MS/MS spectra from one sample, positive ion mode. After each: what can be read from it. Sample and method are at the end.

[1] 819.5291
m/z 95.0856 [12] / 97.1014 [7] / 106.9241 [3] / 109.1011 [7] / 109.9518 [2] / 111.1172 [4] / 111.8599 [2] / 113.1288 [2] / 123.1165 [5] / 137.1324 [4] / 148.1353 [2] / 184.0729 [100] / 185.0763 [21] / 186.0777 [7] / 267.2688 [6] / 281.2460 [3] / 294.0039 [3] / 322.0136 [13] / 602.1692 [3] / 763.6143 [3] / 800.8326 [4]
By mass alone: 109.1011 C8H13+, 97.1014 C7H13+, 95.0856 C7H11+. Retention 67.1 min.

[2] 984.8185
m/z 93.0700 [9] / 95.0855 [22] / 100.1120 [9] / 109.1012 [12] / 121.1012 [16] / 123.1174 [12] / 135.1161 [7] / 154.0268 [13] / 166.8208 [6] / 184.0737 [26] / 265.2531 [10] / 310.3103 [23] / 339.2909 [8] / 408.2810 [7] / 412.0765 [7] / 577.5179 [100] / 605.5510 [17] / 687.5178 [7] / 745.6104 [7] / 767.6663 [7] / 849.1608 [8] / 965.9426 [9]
By mass alone: 123.1174 C9H15+, 121.1012 C9H13+, 109.1012 C8H13+, 100.1120 C6H14N+, 95.0855 C7H11+, 93.0700 C7H9+. Retention 67.1 min.

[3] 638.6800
m/z 95.0855 [2] C7H11+ / 97.1012 [2] C7H13+ / 282.3148 [3] C19H40N+ / 283.2633 [3] C18H35O2+ / 296.3318 [2] C20H42N+ / 298.3109 [2] C19H40NO+ / 300.3264 [4] C19H42NO+ / 310.3091 [3] C20H40NO+ / 311.2920 [2] C20H39O2+ / 338.3419 [3] C22H44NO+ / 340.3931 [2] C23H50N+ / 352.3941 [3] C24H50N+ / 354.3731 [2] C23H48NO+ / 356.3894 [4] C23H50NO+ / 366.3721 [8] / 368.3519 [2] / 424.4132 [3] / 574.6257 [3] C40H80N+ loss of C2H8O2 / 592.6516 [2] / 602.6238 [2] / 620.6619 [7] / 638.6852 [100] C42H88NO2+ (precursor)
Ion formula probably C42H88NO2+. This scan alone may not settle the call. Retention 67.2 min.

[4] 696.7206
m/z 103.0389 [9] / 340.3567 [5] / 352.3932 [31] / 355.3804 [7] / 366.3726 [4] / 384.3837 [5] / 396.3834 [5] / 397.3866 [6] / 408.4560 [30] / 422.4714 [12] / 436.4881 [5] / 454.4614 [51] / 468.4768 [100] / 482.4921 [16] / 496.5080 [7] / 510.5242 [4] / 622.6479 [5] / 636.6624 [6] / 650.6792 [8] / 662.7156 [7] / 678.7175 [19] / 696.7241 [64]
By mass alone: 103.0389 C4H7O3+. Tentative formulas, best first: C45H94NO3+, score 0.41. Retention 67.2 min.

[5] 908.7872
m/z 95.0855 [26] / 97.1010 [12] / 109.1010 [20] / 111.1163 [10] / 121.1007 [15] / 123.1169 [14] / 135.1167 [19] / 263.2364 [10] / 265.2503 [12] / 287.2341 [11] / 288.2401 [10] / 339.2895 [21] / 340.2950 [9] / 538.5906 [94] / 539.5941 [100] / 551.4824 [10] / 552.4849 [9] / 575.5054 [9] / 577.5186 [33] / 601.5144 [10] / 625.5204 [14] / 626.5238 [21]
By mass alone: 135.1167 C10H15+, 123.1169 C9H15+, 121.1007 C9H13+, 111.1163 C8H15+, 109.1010 C8H13+, 97.1010 C7H13+, 95.0855 C7H11+. Retention 67.3 min.

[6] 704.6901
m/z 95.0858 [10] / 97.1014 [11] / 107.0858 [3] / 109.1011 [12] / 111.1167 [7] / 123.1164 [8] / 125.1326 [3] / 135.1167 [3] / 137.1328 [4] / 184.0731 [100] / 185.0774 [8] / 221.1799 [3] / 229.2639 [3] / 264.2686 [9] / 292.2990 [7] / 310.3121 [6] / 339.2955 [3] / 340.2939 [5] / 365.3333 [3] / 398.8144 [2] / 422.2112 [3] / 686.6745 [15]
By mass alone: 123.1164 C9H15+, 111.1167 C8H15+, 109.1011 C8H13+, 97.1014 C7H13+, 95.0858 C7H11+. Retention 67.3 min.

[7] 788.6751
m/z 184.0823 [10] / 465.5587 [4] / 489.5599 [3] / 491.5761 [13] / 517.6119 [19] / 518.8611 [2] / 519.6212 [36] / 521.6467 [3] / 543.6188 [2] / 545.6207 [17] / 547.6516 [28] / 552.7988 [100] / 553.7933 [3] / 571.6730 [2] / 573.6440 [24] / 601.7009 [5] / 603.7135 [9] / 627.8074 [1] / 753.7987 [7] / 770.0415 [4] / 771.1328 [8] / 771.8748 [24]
Ion formula probably C49H90NO6+. Much of the strong signal is not assigned to this ion. Retention 67.5 min.

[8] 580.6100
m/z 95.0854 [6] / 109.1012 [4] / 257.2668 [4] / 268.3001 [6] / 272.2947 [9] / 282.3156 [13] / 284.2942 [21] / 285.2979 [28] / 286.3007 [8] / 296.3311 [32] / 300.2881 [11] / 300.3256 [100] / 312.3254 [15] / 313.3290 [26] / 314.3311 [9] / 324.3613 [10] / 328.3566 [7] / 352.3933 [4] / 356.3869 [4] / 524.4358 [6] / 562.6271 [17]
Reads as inorganic or metal-containing ion. This scan alone may not settle the call. Retention 67.8 min.

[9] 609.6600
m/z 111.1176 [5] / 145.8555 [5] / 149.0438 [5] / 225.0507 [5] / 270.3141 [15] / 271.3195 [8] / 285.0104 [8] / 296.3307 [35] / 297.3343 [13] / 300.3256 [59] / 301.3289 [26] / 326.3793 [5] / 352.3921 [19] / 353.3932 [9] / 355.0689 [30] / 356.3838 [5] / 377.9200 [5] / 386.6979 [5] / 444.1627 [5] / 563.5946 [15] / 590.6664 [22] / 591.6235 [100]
Reads as inorganic or metal-containing ion. This scan alone may not settle the call. Retention 67.8 min.

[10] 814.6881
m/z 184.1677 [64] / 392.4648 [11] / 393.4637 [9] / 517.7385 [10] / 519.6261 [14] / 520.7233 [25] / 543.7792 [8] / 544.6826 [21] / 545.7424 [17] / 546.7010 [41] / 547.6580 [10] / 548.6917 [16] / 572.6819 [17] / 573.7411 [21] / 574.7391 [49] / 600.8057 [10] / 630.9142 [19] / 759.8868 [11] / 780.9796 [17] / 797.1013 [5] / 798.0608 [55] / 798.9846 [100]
Ion formula probably C51H92NO6+. Much of the strong signal is not assigned to this ion. Retention 67.9 min.

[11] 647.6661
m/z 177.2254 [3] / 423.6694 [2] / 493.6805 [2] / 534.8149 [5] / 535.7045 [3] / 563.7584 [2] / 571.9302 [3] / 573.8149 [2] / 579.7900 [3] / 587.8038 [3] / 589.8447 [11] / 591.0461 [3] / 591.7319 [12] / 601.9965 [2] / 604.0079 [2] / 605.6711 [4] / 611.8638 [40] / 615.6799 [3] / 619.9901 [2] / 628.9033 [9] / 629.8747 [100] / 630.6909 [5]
Ion formula probably C44H87O2+. This scan alone may not settle the call. Retention 68.0 min.

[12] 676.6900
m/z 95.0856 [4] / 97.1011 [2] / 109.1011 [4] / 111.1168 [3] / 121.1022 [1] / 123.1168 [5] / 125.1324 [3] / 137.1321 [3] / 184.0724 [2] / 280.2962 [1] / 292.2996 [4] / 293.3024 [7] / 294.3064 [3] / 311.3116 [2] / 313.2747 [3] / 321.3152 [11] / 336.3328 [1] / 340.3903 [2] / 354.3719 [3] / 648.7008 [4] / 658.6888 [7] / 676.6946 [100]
By mass alone: 137.1321 C10H17+, 125.1324 C9H17+, 123.1168 C9H15+, 121.1022 C9H13+, 111.1168 C8H15+, 109.1011 C8H13+, 97.1011 C7H13+, 95.0856 C7H11+. Retention 68.0 min.

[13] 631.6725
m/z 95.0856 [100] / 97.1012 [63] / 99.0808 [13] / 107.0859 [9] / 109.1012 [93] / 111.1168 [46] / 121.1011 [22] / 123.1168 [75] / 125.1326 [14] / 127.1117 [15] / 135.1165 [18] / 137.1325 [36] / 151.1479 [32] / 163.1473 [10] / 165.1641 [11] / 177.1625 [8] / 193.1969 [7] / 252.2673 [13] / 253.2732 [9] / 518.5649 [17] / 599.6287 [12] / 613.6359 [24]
By mass alone: 165.1641 C12H21+, 151.1479 C11H19+, 137.1325 C10H17+, 135.1165 C10H15+, 125.1326 C9H17+, 123.1168 C9H15+, 121.1011 C9H13+, 111.1168 C8H15+, 109.1012 C8H13+, 107.0859 C8H11+, 97.1012 C7H13+, 95.0856 C7H11+. Tentative formulas, best first: C44H87O+, score 0.38. Retention 68.1 min.

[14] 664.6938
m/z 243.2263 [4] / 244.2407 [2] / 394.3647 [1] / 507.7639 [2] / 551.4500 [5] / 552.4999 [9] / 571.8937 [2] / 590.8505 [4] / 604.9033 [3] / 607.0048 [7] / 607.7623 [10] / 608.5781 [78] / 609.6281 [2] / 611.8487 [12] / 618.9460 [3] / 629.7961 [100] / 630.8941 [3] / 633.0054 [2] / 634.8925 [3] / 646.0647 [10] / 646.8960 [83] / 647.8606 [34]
Ion formula probably C44H90NO2+. This scan alone may not settle the call. Much of the strong signal is not assigned to this ion. Retention 68.2 min.

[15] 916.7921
m/z 91.0541 [16] C7H7+ / 93.0701 [16] C7H9+ / 95.0856 [48] C7H11+ / 97.1012 [18] C7H13+ / 107.0858 [11] C8H11+ / 109.1012 [32] C8H13+ / 113.0959 [17] C7H13O+ / 121.1009 [25] C9H13+ / 123.1164 [19] C9H15+ / 133.1013 [13] C10H13+ / 135.1167 [25] C10H15+ / 147.1167 [11] C11H15+ / 149.1325 [13] C11H17+ / 159.1161 [18] C12H15+ / 175.1489 [14] C13H19+ / 184.0734 [13] C9H12O4+• / 265.2526 [15] C18H33O+ / 339.2902 [15] C21H39O3+ / 577.5175 [100] C37H69O4+ / 603.5372 [23] C39H71O4+ / 617.5127 [72] C39H69O5+ / 643.5277 [25] C41H71O5+
Ion formula probably C57H106NO7+. Retention 68.2 min.

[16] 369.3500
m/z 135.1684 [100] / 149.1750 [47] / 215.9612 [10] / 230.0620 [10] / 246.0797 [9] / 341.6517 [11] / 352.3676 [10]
The ion is C27H45+. This scan alone may not settle the call. Much of the strong signal is not assigned to this ion. Retention 68.2 min.

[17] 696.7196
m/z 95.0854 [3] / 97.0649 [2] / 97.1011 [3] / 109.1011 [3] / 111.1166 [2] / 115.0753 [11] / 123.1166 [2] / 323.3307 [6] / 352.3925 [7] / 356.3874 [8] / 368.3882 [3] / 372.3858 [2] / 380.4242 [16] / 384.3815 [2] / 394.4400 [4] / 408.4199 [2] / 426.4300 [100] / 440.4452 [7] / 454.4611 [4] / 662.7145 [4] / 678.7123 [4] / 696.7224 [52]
Tentative formulas, best first: C45H94NO3+, score 0.75. Top candidate: [M+H]+ of C45H93NO3. If C45H94NO3+: peaks explained: 678.7123 C45H92NO2+, 440.4452 C28H58NO2+, 426.4300 C27H56NO2+, 380.4242 C26H54N+, 356.3874 C23H50NO+, 352.3925 C24H50N+, 323.3307 C22H43O+, 115.0753 C6H11O2+. Retention 68.3 min.

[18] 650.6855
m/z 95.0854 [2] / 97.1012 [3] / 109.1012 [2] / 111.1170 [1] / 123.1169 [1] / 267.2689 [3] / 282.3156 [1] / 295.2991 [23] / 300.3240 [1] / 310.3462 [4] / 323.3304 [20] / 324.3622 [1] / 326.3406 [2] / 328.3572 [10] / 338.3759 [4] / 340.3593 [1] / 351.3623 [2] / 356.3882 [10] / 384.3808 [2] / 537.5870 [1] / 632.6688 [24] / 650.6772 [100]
By mass alone: 123.1169 C9H15+, 109.1012 C8H13+, 97.1012 C7H13+, 95.0854 C7H11+. Retention 68.3 min.

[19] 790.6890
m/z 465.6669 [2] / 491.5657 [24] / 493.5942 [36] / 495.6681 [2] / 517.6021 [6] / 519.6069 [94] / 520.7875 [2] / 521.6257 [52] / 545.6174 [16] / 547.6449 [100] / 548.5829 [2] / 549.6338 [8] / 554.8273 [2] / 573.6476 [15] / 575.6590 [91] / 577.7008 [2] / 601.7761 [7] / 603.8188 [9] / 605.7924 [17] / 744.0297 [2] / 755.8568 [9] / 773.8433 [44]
The ion is C49H92NO6+. This scan alone may not settle the call. Retention 68.4 min.

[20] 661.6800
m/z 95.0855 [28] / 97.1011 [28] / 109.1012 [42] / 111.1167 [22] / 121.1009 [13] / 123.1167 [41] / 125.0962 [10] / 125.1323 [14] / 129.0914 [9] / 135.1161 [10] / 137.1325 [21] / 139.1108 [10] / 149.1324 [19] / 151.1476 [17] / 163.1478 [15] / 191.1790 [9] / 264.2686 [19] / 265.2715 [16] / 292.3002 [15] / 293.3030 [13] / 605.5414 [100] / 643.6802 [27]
By mass alone: 163.1478 C12H19+, 151.1476 C11H19+, 149.1324 C11H17+, 137.1325 C10H17+, 125.1323 C9H17+, 123.1167 C9H15+, 121.1009 C9H13+, 111.1167 C8H15+, 109.1012 C8H13+, 97.1011 C7H13+, 95.0855 C7H11+. Retention 68.4 min.

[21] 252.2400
m/z 96.0808 [2] / 98.0964 [4] C6H12N+ / 99.0915 [1] / 100.1119 [1] / 113.1072 [2] / 126.1278 [1] / 138.1276 [6] C9H16N+ / 140.1432 [100] C9H18N+ / 153.1383 [47] C9H17N2+ loss of C6H13N / 155.1538 [4] C9H19N2+ loss of C6H11N / 180.1743 [11] C12H22N+ loss of C3H8N2 / 195.1474 [1] / 195.1851 [17] C12H23N2+ loss of C3H7N / 235.2162 [2] / 252.2437 [12] C15H30N3+ (precursor)
Likely formula C15H29N3 ([M+H]+, ion C15H30N3+). Retention 68.5 min.

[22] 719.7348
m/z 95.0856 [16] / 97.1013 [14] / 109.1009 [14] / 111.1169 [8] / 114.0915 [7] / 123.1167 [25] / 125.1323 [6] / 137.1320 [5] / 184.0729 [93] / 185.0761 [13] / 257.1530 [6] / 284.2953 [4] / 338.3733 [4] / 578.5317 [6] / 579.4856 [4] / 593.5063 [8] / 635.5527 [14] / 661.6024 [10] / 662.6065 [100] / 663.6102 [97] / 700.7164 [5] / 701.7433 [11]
By mass alone: 125.1323 C9H17+, 123.1167 C9H15+, 111.1169 C8H15+, 109.1009 C8H13+, 97.1013 C7H13+, 95.0856 C7H11+. Retention 68.5 min.

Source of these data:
Organism or sample type: Homo sapiens
Instrument: LTQ Orbitrap Velos
This injection: treatment: icMERS-CoV infection; method: lipidomics LC-MS/MS positive mode, HSS T3 column, LTQ Orbitrap Velos; material: primary human airway epithelial cells; time: 48 h
Data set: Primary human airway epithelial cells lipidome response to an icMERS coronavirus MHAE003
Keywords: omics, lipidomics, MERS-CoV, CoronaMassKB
